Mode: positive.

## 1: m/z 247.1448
118.068|108
119.062|79
146.060|451 = C9H8NO+
149.062|74
159.116|77 = C12H15+ (loss of C2H4N2O2)
168.106|111
184.071|68
188.070|999 = C11H10NO2+ (loss of C3H9N)
189.076|136 = C11H11NO2+•
193.981|65
199.028|111
213.019|91
213.068|88
247.141|156 = C14H19N2O2+ precursor
Annotation: Composition C14H19N2O2+; not identified further. A better scan would help confirm this. Estimated probability 0.95. RT = 122 s

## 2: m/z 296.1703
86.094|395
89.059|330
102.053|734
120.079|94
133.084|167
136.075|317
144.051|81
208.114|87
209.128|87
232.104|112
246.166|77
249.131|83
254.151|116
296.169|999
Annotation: Ion formula probably C12H26NO7+. This spectrum alone may not be enough to confirm it. RT = 129 s

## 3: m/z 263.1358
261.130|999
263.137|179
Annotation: Ion formula probably C12H20N2NaO3+. This ion alone may not settle the call. RT = 117 s

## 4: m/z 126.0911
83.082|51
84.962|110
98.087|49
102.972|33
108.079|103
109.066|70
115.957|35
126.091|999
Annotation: Composition C7H12NO+; not identified further. RT = 148 s

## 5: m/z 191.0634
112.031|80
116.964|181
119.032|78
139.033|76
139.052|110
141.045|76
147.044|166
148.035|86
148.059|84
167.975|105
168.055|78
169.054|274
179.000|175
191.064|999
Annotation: Formula: undetermined. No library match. RT = 144 s

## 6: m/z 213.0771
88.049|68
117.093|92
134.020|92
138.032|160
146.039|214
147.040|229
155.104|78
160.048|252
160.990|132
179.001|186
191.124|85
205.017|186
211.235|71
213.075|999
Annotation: Formula: undetermined. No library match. RT = 152 s

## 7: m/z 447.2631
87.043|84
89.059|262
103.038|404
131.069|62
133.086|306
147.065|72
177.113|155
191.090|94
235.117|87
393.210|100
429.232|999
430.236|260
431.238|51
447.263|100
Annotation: Low-mass fragments fit 133.086 C6H13O3+, 103.038 C4H7O3+, 89.059 C4H9O2+. Formula: undetermined. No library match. RT = 160 s

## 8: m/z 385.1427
181.086|487 = C10H13O3+
194.040|197
195.102|67 = C11H15O3+
196.052|85
206.091|93
225.057|137 = C11H13O3S+
227.076|142 = C14H13NS+•
237.058|992 = C12H13O3S+
238.063|101
264.124|105 = C11H22NO4S+
314.107|292 = C17H18N2O2S+•
326.104|672 = C15H20NO5S+ (loss of C2H5NO)
327.110|72
385.143|999 = C17H25N2O6S+ precursor
Annotation: Ion formula probably C17H25N2O6S+. Estimated probability 0.72. RT = 134 s

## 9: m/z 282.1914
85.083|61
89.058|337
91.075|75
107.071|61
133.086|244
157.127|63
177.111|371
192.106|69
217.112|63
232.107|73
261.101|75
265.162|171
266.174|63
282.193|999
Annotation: Tentative formulas, best first: C12H28NO6+, score 0.60. If right, neutral C12H24O6, [M+NH4]+. If C12H28NO6+: assigned ions: 265.162 C12H25O6+, 177.111 C8H17O4+, 133.086 C6H13O3+, 91.075 C4H11O2+, 89.058 C4H9O2+. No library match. RT = 148 s

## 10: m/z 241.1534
89.034|63 = C2H5N2O2+
89.059|999
90.063|282
114.064|54
133.085|336
134.087|431
146.040|68
152.100|66
170.020|55
177.111|116
178.114|134
196.124|161
222.059|73
239.154|89
Annotation: Ion formula probably C12H21N2O3+. A better scan would help confirm this. Estimated probability 0.56. RT = 118 s

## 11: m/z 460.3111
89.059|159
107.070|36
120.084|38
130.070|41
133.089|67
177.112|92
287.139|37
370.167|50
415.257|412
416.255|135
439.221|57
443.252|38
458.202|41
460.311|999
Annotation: Ion formula probably C20H46NO10+. A better scan would help confirm this. RT = 158 s

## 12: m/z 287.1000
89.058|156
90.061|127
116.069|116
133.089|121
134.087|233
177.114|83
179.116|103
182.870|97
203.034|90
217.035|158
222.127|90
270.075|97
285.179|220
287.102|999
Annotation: Low-mass fragments fit 116.069 C5H10NO2+, 89.058 C4H9O2+. Formula: undetermined. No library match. RT = 134 s

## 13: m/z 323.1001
98.022|78 = C4H4NO2+
145.018|156
152.105|108
163.031|105
207.056|289 = C13H7N2O+
218.229|115
228.914|83
233.070|161 = C15H9N2O+ (loss of C3H6O3)
251.080|497 = C15H11N2O2+ (loss of C3H4O2)
277.098|999 = C17H13N2O2+ (loss of CH2O2)
278.078|83
295.108|359 = C17H15N2O3+ (loss of CO)
299.038|108
303.114|105
Annotation: Ion formula probably C18H15N2O4+. A better scan would help confirm this. Estimated probability 0.73. RT = 115 s

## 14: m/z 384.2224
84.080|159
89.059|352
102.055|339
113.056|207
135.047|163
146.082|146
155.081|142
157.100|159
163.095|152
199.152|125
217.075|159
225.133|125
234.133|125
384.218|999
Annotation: Ion formula probably C16H34NO9+. This ion alone may not settle the call. RT = 148 s

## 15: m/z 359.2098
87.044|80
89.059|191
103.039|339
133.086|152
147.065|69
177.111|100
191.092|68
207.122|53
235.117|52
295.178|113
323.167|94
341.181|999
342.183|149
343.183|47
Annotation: Reads as magnesium adduct ion (MgC17H35O4S+). Estimated probability 0.81. RT = 146 s

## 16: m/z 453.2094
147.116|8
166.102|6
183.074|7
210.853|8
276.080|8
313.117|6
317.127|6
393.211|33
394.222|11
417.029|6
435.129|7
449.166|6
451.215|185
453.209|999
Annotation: Composition C18H38KO10+; not identified further. This ion alone may not settle the call. RT = 159 s

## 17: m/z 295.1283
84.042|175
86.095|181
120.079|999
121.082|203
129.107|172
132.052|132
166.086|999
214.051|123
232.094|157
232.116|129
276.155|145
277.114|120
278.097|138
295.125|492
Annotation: Composition C14H19N2O5+; not identified further. A better scan would help confirm this. RT = 125 s

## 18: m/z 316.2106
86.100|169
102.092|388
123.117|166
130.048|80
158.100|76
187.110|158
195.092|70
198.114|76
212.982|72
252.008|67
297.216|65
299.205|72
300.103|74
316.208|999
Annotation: Low-mass fragments fit 123.117 C9H15+, 102.092 C5H12NO+. Formula: undetermined. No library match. RT = 145 s

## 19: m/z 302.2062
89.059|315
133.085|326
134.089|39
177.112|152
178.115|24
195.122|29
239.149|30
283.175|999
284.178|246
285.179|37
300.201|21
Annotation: Reads as magnesium adduct ion (MgC16H31O2Na+). Estimated probability 0.53. RT = 134 s

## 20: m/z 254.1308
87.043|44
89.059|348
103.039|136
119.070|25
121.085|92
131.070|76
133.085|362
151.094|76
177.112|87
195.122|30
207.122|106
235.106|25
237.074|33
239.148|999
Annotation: Formula: undetermined. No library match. RT = 117 s

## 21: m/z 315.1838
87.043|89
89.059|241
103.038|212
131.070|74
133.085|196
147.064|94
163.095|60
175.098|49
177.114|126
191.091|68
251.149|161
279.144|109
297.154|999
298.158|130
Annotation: Reads as magnesium adduct ion (MgC15H31O3S+). Estimated probability 0.50. RT = 135 s

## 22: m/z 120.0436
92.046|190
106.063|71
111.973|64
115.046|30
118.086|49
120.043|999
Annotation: Ion formula probably C7H6NO+. A better scan would help confirm this. RT = 132 s

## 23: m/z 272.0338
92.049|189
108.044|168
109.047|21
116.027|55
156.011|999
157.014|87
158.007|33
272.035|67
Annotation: [M+H]+ of C9H10N4O2S2; a weak lead is sulfamethizole, Cc1nnc(NS(=O)(=O)c2ccc(N)cc2)s1 or something close to it. The selected precursor is its M+1 isotope peak. Estimated probability 0.59. RT = 153 s

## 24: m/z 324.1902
83.084|89
111.087|95
130.045|67
163.088|121
173.026|102
177.054|89 = C10H9O3+
178.083|69
181.097|999 = C9H13N2O2+
193.133|80 = C11H17N2O+
277.062|76
281.069|69
285.114|117
289.146|61
305.143|69
Annotation: Ion formula probably C16H26N3O4+. A better scan would help confirm this. Estimated probability 0.62. RT = 155 s

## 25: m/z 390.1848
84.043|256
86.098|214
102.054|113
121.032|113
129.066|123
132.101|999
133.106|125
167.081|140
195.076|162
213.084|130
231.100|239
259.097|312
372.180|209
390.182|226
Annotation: Low-mass fragments fit 102.054 C4H8NO2+. Formula: undetermined. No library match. RT = 121 s

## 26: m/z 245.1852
86.024|44 = C3H4NO2+
86.096|999 = C5H12N+
123.117|51 = C9H15+
124.073|37
130.065|51 = C9H8N+
132.104|133
147.087|39
184.128|44
188.131|42
189.130|54
198.113|42
201.119|51
227.121|59
245.183|312 = C12H25N2O3+ precursor
Annotation: Ion C12H25N2O3+, likely [M+H]+ of C12H24N2O3; structure open. Estimated probability 0.76. RT = 145 s.
Possible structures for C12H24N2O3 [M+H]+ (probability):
Leucylleucine, CC(C)CC(N)C(=O)NC(CC(C)C)C(=O)O, p=29%
H-Leu-Ile-OH, CCC(C)C(NC(=O)C(N)CC(C)C)C(=O)O, p=5%
none of these, p=66%

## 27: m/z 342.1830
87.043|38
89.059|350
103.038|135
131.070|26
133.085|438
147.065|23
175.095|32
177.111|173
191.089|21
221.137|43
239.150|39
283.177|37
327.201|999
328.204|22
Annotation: Reads as magnesium adduct ion (MgC18H28N3S+). Estimated probability 0.64. RT = 145 s

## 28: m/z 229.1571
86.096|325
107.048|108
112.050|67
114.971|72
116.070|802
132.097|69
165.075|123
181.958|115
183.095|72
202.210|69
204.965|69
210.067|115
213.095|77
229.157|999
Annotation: Formula: undetermined. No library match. RT = 122 s

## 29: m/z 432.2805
89.059|239 = C4H9O2+ (*CCOCCO)
133.085|305 = C6H13O3+ (*CCOCCOCCO)
177.112|168 = C8H17O4+ (*CCOCCOCCOCCO)
221.138|61 = C10H21O5+ (*CCOCCOCCOCCOCCO)
265.164|27
327.201|34
371.227|33
415.254|999 = C18H39O10+ (loss of NH3)
416.257|194
417.260|32
432.280|355 = C18H42NO10+ precursor
Annotation: Likely Nonaethylene glycol, OCCOCCOCCOCCOCCOCCOCCOCCOCCO (C18H38O10, [M+NH4]+). Estimated probability 0.87. RT = 158 s.
Possible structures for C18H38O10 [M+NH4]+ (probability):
Nonaethylene glycol, OCCOCCOCCOCCOCCOCCOCCOCCOCCO, p=87%
none of these, p=13%

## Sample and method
Source: Homo sapiens
MS platform: maXis
Study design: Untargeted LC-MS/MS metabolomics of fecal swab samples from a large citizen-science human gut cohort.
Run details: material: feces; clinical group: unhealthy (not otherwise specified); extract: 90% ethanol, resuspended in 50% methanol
Dataset: AmericanGut3K dataset
Tags: Fecal
